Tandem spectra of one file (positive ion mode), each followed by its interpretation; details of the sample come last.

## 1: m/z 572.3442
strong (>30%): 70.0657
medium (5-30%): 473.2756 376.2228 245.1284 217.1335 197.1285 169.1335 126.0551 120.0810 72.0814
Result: [M+H]+ of C30H45N5O6; a weak lead is CC(C)CC(NC(=O)C(Cc1ccccc1)NC(=O)C1CCCN1C(=O)C1CCCN1C(=O)C(N)C(C)C)C(=O)O or something close to it. Class: Polypeptides. Eluted at 166 s.
Peaks: m/z 70.0657 C4H8N+; m/z 72.0814 C4H10N+; m/z 120.0810 C8H10N+; m/z 126.0551 C6H8NO2+; m/z 169.1335 C9H17N2O+; m/z 197.1285 C10H17N2O2+; m/z 217.1335 C13H17N2O+; m/z 245.1284 C14H17N2O2+; m/z 376.2228 C20H30N3O4+; m/z 473.2756 C25H37N4O5+ (C5H9NO lost)
Ranked candidates for C30H45N5O6 [M+H]+: CC(C)CC(NC(=O)C(Cc1ccccc1)NC(=O)C1CCCN1C(=O)C1CCCN1C(=O)C(N)C(C)C)C(=O)O: 0.61; not listed: 0.39

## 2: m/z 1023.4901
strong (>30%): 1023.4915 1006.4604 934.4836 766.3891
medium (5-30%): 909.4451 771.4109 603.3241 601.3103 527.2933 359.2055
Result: C50H68N10NaO12+; most likely C50H68N10O12 as [M+Na]+. No structure assigned. Eluted at 167 s.

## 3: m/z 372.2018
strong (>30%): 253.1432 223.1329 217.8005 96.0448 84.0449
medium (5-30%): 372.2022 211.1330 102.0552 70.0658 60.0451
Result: Ion formula probably C18H30NO7+. Eluted at 170 s.
Peaks: m/z 60.0451 C2H6NO+; m/z 70.0658 C4H8N+; m/z 84.0449 C4H6NO+; m/z 96.0448 C5H6NO+; m/z 102.0552 C4H8NO2+; m/z 211.1330 C12H19O3+; m/z 223.1329 C13H19O3+; m/z 253.1432 C14H21O4+; m/z 372.2022 C18H30NO7+ precursor

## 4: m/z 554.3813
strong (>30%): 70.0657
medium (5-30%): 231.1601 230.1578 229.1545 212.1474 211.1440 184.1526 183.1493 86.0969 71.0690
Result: Ion formula probably C28H50N5O6+. What was isolated is the M+2 isotope of that ion. Eluted at 173 s.

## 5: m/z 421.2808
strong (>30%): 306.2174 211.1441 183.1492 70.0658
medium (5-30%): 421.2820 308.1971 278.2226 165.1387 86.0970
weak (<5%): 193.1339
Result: Ion formula probably C22H37N4O4+. Eluted at 173 s.
Peaks: m/z 70.0658 C4H8N+; m/z 86.0970 C5H12N+; m/z 165.1387 C10H17N2+; m/z 183.1492 C10H19N2O+; m/z 193.1339 C11H17N2O+; m/z 211.1441 C11H19N2O2+; m/z 278.2226 C16H28N3O+; m/z 306.2174 C17H28N3O2+; m/z 308.1971 C16H26N3O3+; m/z 421.2820 C22H37N4O4+ precursor

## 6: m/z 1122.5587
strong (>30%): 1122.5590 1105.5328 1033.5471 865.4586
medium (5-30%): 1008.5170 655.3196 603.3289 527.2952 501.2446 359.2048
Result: C55H77N11NaO13+; most likely C55H77N11O13 as [M+Na]+. No structure assigned. Class: Carboxylic acids and derivatives. This ion alone may not settle the call. Eluted at 175 s.
Peaks: m/z 1105.5328 C55H74N10NaO13+ (NH3 lost); m/z 1122.5590 C55H77N11NaO13+ precursor

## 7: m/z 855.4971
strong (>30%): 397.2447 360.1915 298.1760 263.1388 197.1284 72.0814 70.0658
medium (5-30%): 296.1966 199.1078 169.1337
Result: [M+H]+ of C43H66N8O10; a weak lead is CC(C)C(NC(=O)C(NC(=O)C1CCCN1C(=O)C(N)C(C)O)C(C)C)C(=O)NC(C(=O)N1CCCC1C(=O)N1CCCC1C(=O)NC(Cc1ccccc1)C(=O)O)C(C)C or something close to it. Class: Polypeptides. Eluted at 175 s.
Peaks: m/z 70.0658 C4H8N+; m/z 72.0814 C4H10N+; m/z 169.1337 C9H17N2O+; m/z 197.1284 C10H17N2O2+; m/z 199.1078 C9H15N2O3+; m/z 263.1388 C14H19N2O3+; m/z 296.1966 C15H26N3O3+; m/z 298.1760 C14H24N3O4+; m/z 360.1915 C19H26N3O4+
Ranked candidates for C43H66N8O10 [M+H]+: CC(C)C(NC(=O)C(NC(=O)C1CCCN1C(=O)C(N)C(C)O)C(C)C)C(=O)NC(C(=O)N1CCCC1C(=O)N1CCCC1C(=O)NC(Cc1ccccc1)C(=O)O)C(C)C: 0.51; not listed: 0.49

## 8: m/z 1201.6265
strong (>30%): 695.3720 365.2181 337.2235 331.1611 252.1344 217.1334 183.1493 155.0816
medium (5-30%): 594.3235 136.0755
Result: [M+H]+ of C59H84N12O15; a weak lead is CCC(C)C(NC(=O)C1CCCN1C(=O)CNC(=O)C1CCCN1C(=O)C(Cc1ccccc1)NC(=O)C1CCCN1C(=O)C(N)Cc1ccc(O)cc1)C(=O)N1CCCC1C(=O)NC(CC(N)=O)C(=O)NC(CO)C(=O)NC(CC(C)C)C(=O)O or something close to it. Eluted at 177 s.
Peaks: m/z 136.0755 C8H10NO+; m/z 155.0816 C7H11N2O2+; m/z 183.1493 C10H19N2O+; m/z 217.1334 C13H17N2O+; m/z 252.1344 C12H18N3O3+

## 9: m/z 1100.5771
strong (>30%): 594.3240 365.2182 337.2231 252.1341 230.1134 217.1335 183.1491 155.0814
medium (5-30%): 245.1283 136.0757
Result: [M+H]+ of C55H77N11O13; a weak lead is CCC(C)C(NC(=O)C1CCCN1C(=O)CNC(=O)C1CCCN1C(=O)C(Cc1ccccc1)NC(=O)C1CCCN1C(=O)C(Cc1ccc(O)cc1)NC(=O)C(N)C(C)C)C(=O)N1CCCC1C(=O)NC(CC(N)=O)C(=O)O or something close to it. Class: Carboxylic acids and derivatives. Eluted at 179 s.
Peaks: m/z 136.0757 C8H10NO+; m/z 155.0814 C7H11N2O2+; m/z 183.1491 C10H19N2O+; m/z 217.1335 C13H17N2O+; m/z 230.1134 C9H16N3O4+; m/z 245.1283 C14H17N2O2+; m/z 252.1341 C12H18N3O3+
Ranked candidates for C55H77N11O13 [M+H]+: CCC(C)C(NC(=O)C1CCCN1C(=O)CNC(=O)C1CCCN1C(=O)C(Cc1ccccc1)NC(=O)C1CCCN1C(=O)C(Cc1ccc(O)cc1)NC(=O)C(N)C(C)C)C(=O)N1CCCC1C(=O)NC(CC(N)=O)C(=O)O: 0.20; not listed: 0.80

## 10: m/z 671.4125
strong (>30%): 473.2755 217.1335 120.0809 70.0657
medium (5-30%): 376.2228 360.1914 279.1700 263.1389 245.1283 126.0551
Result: [M+H]+ of C35H54N6O7; a weak lead is CC(C)CC(NC(=O)C(Cc1ccccc1)NC(=O)C1CCCN1C(=O)C1CCCN1C(=O)C(NC(=O)C(N)C(C)C)C(C)C)C(=O)O or something close to it. Class: Polypeptides. Eluted at 181 s.
Peaks: m/z 70.0657 C4H8N+; m/z 120.0809 C8H10N+; m/z 126.0551 C6H8NO2+; m/z 217.1335 C13H17N2O+; m/z 245.1283 C14H17N2O2+; m/z 263.1389 C14H19N2O3+; m/z 279.1700 C15H23N2O3+; m/z 360.1914 C19H26N3O4+; m/z 376.2228 C20H30N3O4+; m/z 473.2755 C25H37N4O5+
Ranked candidates for C35H54N6O7 [M+H]+: CC(C)CC(NC(=O)C(Cc1ccccc1)NC(=O)C1CCCN1C(=O)C1CCCN1C(=O)C(NC(=O)C(N)C(C)C)C(C)C)C(=O)O: 0.61; CCC(C)C(NC(=O)C(Cc1ccccc1)NC(=O)C1CCCN1C(=O)C1CCCN1C(=O)C(NC(=O)C(N)C(C)C)C(C)C)C(=O)O (in silico): 0.04; not listed: 0.35

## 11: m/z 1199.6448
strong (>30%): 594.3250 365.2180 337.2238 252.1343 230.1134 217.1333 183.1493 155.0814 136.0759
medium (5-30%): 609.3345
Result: By mass alone: 155.0814 C7H11N2O2+, 136.0759 C8H10NO+. Eluted at 182 s.

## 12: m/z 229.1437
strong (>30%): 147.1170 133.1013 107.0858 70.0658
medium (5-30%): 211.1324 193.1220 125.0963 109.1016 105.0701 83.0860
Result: Precursor loses H2O to 211.1324, 2 H2O to 193.1220, C6H10O4 to 83.0860. By mass alone: 125.0963 C8H13O+, 109.1016 C8H13+, 107.0858 C8H11+, 83.0860 C6H11+, 70.0658 C4H8N+. Eluted at 185 s.

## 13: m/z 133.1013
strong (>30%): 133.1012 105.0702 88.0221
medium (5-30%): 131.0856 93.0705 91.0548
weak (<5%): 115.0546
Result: The ion is C10H13+. Eluted at 186 s.
Peaks: m/z 91.0548 C7H7+ (C3H6 lost); m/z 93.0705 C7H9+ (C3H4 lost); m/z 105.0702 C8H9+ (C2H4 lost); m/z 133.1012 C10H13+ precursor

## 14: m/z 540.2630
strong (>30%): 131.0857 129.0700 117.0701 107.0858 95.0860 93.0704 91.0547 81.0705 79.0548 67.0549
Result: Ion formula probably C27H42NO8S+. Eluted at 187 s.
Peaks: m/z 67.0549 C5H7+; m/z 79.0548 C6H7+; m/z 81.0705 C6H9+; m/z 91.0547 C7H7+; m/z 93.0704 C7H9+; m/z 95.0860 C7H11+; m/z 107.0858 C8H11+; m/z 117.0701 C9H9+; m/z 129.0700 C10H9+; m/z 131.0857 C10H11+

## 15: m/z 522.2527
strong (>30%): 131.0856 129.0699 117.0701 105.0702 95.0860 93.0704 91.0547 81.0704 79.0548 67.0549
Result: Ion formula probably C27H40NO7S+. Eluted at 187 s.
Peaks: m/z 67.0549 C5H7+; m/z 79.0548 C6H7+; m/z 81.0704 C6H9+; m/z 91.0547 C7H7+; m/z 93.0704 C7H9+; m/z 95.0860 C7H11+; m/z 105.0702 C8H9+; m/z 117.0701 C9H9+; m/z 129.0699 C10H9+; m/z 131.0856 C10H11+

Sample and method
Listed for the study as a whole: Botrytis cinerea, Bacillus subtilis
Mass spectrometer: Q Exactive HF
Study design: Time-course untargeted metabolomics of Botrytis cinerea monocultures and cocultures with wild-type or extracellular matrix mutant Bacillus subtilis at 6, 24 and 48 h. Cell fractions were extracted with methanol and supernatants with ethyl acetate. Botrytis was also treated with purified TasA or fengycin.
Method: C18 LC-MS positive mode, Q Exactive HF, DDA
Data set: Botrytis-Bacillus - Interaction
Keywords: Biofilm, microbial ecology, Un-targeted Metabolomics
